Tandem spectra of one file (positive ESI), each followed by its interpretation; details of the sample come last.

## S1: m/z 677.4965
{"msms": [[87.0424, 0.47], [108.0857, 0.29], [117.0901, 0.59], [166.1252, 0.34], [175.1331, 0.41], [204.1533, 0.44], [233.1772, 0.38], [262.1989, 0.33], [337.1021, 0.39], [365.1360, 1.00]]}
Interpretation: Tentative composition C40H69O8+. A better scan would help confirm this. Observed at 8.1 min.

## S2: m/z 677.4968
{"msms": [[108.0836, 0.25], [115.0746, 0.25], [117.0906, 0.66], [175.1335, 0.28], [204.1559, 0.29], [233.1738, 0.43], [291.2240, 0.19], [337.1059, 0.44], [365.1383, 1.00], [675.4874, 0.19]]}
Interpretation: Tentative composition C40H69O8+. A better scan would help confirm this. Observed at 8.1 min.

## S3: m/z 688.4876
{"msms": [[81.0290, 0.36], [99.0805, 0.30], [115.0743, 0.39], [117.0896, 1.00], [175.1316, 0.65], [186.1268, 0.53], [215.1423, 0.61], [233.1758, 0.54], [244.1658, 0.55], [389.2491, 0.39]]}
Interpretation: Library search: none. Formula: undetermined. By mass alone: 99.0805 C6H11O+. Observed at 8.1 min.

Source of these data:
Source: Homo sapiens
Acquired on: maXis
Preparation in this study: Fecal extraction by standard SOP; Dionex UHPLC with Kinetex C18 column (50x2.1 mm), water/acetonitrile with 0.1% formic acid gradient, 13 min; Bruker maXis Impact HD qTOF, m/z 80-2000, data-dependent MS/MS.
Sample: material: feces
Project: Danone fermentation study
Keywords: fecal, fermentation, fermented foods
Accession: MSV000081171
